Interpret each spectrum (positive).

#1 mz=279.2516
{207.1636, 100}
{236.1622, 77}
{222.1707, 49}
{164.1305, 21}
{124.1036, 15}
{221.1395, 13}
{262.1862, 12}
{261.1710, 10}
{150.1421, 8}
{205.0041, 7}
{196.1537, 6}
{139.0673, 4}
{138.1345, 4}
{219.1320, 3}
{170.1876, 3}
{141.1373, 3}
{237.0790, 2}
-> Best ion formula, uncertain: C16H31N4+. This scan alone may not settle the call. Much of the strong signal is not assigned to this ion. RT 4773 s.

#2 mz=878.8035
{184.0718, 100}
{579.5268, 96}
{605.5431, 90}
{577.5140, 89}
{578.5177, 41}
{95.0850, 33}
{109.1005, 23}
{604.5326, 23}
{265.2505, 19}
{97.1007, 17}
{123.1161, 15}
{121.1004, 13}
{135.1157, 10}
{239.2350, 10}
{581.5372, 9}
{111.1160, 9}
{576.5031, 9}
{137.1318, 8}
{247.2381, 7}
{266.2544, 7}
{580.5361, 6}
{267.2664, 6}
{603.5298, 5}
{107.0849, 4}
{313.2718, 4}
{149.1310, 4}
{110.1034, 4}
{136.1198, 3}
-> By mass alone: 137.1318 C10H17+, 135.1157 C10H15+, 123.1161 C9H15+, 121.1004 C9H13+, 111.1160 C8H15+, 109.1005 C8H13+, 97.1007 C7H13+, 95.0850 C7H11+. No formula scored well. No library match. RT 4511 s.

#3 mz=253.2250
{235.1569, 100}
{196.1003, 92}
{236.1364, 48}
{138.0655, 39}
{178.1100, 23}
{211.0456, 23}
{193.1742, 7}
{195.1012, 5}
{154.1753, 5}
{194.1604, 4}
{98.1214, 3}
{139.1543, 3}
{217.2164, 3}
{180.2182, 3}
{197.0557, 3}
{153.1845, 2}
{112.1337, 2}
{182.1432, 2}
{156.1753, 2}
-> Ion formula C15H29N2O+; adduct and structure open. This scan alone may not settle the call. Much of the strong signal is not assigned to this ion. RT 4404 s.

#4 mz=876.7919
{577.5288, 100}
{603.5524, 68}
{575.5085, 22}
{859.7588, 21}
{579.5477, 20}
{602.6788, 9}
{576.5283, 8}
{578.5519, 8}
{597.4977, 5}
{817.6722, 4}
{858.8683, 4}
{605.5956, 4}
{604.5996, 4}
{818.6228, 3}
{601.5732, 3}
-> Ion formula C55H106NO6+; adduct and structure open. This scan alone may not settle the call. RT 4755 s.

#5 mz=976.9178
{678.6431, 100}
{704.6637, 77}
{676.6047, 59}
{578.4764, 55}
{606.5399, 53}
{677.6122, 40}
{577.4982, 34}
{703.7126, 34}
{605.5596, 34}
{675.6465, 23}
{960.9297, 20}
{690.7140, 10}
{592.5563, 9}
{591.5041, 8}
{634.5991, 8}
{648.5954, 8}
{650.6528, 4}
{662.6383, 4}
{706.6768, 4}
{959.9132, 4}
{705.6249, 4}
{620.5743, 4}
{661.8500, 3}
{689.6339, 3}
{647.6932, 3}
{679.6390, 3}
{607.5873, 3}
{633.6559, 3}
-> Best ion formula, uncertain: C62H122NO6+. RT 4415 s.

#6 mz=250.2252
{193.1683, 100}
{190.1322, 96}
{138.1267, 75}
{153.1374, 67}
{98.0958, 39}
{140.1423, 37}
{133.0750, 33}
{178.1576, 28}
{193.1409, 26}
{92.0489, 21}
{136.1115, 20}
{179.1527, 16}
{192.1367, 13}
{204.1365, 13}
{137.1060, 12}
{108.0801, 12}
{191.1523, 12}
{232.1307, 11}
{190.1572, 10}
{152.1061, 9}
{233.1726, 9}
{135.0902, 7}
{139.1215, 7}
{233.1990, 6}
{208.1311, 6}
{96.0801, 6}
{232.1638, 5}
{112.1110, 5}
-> Neutral losses: C3H9N to 191.1523. By mass alone: 153.1374 C9H17N2+, 140.1423 C9H18N+, 139.1215 C8H15N2+, 138.1267 C9H16N+, 137.1060 C8H13N2+, 136.1115 C9H14N+, 135.0902 C8H11N2+, 112.1110 C7H14N+, 108.0801 C7H10N+, 98.0958 C6H12N+, 96.0801 C6H10N+, 92.0489 C6H6N+. No formula scored well. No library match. RT 4581 s.

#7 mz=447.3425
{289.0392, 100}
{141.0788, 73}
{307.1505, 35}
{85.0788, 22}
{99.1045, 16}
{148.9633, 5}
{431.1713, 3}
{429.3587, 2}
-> Best ion formula, uncertain: C28H47O4+. This scan alone may not settle the call. Much of the strong signal is not assigned to this ion. RT 4454 s.

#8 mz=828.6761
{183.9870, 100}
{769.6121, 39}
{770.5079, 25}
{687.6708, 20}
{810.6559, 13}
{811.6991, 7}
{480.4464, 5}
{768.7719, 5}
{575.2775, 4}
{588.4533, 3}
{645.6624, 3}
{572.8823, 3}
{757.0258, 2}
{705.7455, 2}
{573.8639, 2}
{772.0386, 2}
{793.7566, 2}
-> Best ion formula, uncertain: C48H95NO7P+. RT 4768 s.

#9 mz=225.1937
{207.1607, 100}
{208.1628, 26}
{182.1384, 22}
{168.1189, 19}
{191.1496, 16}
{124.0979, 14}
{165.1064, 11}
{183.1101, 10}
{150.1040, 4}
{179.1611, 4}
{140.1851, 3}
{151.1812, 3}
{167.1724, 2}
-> Ion C13H25N2O+, likely [M+H]+ of C13H24N2O; structure open. This scan alone may not settle the call. Confidence 0.74. RT 4798 s.
Assigned peaks: 207.1607: C13H21NO+•

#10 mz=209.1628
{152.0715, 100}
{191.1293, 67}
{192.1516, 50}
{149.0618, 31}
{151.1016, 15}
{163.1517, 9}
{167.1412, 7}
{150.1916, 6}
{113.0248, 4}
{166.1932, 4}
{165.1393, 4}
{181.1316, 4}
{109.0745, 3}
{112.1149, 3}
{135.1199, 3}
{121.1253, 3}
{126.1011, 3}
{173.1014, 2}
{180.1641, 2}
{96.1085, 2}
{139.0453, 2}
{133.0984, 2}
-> Ion formula C12H21N2O+; adduct and structure open. This scan alone may not settle the call. Much of the strong signal is not assigned to this ion. RT 4627 s.

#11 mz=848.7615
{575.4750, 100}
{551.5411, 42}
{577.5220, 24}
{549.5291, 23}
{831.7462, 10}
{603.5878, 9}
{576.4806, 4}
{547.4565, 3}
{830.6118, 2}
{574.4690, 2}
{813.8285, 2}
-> Ion formula C53H102NO6+; adduct and structure open. This scan alone may not settle the call. Much of the strong signal is not assigned to this ion. RT 4599 s.

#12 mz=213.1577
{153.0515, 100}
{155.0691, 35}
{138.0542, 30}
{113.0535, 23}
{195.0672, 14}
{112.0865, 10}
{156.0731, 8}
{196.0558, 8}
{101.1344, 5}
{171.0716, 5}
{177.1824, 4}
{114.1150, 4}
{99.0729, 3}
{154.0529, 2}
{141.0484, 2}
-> Ion formula C11H21N2O2+; adduct and structure open. This scan alone may not settle the call. Much of the strong signal is not assigned to this ion. RT 4482 s.

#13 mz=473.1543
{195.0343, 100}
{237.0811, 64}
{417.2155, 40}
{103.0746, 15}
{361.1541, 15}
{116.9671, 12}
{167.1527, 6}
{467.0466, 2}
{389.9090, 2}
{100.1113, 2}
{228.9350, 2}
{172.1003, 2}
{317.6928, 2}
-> Possibly a dimer of the ion at 237.0811. By mass alone: 167.1527 C10H19N2+, 103.0746 C5H11O2+. No formula scored well. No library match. RT 4725 s.

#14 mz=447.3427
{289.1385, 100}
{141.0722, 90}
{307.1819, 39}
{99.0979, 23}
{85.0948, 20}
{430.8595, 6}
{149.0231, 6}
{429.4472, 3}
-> Best ion formula, uncertain: C28H47O4+. The call may need more than this one scan. Much of the strong signal is not assigned to this ion. RT 4834 s.

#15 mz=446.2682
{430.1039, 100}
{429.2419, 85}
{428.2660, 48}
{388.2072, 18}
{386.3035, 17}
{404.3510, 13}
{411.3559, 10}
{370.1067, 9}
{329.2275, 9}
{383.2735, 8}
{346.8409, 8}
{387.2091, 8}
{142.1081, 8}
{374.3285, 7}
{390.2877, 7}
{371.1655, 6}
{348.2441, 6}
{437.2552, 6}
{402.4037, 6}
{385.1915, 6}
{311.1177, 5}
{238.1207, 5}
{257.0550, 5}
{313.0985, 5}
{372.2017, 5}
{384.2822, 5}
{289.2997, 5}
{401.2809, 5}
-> Neutral losses: NH3 to 429.2419. By mass alone: 142.1081 C5H12N5+. No formula scored well. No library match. RT 4590 s.

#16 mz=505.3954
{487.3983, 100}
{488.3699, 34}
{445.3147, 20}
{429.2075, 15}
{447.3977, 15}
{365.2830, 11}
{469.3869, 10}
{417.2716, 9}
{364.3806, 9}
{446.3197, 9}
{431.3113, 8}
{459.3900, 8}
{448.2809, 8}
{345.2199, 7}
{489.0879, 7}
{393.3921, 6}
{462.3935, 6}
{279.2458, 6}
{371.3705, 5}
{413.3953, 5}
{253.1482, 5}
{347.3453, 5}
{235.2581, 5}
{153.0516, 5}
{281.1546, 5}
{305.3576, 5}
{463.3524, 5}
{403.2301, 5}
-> Best ion formula, uncertain: C30H53N2O4+. RT 4887 s.

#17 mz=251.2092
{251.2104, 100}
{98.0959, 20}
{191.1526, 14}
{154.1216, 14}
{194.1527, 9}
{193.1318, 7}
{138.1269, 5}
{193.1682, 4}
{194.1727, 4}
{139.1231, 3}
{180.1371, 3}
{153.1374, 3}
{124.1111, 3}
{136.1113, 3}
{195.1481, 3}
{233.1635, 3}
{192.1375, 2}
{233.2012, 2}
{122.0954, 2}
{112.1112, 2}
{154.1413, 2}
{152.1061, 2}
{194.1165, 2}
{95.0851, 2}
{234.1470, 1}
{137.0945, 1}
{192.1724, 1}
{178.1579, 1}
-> Neutral losses: C4H8 to 195.1481, C3H9N to 192.1375. Candidate ion formulas, none certain: C15H27N2O+, score 0.90. The first would be C15H26N2O as [M+H]+. Assuming C15H27N2O+: fragments: 195.1481 C11H19N2O+, 194.1527 C12H20NO+, 193.1682 C12H21N2+, 193.1318 C11H17N2O+, 192.1724 C13H22N+, 192.1375 C12H18NO+, 191.1526 C12H19N2+, 180.1371 C11H18NO+, 178.1579 C12H20N+, 154.1216 C9H16NO+, 153.1374 C9H17N2+, 152.1061 C9H14NO+, 138.1269 C9H16N+, 137.0945 C9H13O+, 136.1113 C9H14N+, 124.1111 C8H14N+, 122.0954 C8H12N+, 112.1112 C7H14N+, 98.0959 C6H12N+, 95.0851 C7H11+. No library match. RT 4570 s.

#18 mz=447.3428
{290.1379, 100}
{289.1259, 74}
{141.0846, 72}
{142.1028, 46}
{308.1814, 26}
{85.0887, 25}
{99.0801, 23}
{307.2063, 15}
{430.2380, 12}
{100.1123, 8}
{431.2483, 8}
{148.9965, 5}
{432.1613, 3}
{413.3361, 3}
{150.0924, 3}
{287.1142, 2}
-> Best ion formula, uncertain: C28H47O4+. Much of the strong signal is not assigned to this ion. RT 4643 s.

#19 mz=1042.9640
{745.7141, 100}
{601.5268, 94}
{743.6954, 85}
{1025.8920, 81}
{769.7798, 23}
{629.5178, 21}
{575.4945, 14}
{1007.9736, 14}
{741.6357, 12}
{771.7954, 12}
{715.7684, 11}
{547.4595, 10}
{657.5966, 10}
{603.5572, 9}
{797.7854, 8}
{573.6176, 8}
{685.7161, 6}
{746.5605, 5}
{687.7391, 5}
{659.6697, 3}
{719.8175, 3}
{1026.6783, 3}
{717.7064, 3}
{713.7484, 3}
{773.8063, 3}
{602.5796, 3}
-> Ion formula C67H128NO6+; adduct and structure open. RT 4435 s.

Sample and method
Source: Mus musculus
Run details: method: LC-MS/MS lipidomics, HSS T3 column, Velos Orbitrap, positive mode; strain: C57BL/6J; material: lung
Study: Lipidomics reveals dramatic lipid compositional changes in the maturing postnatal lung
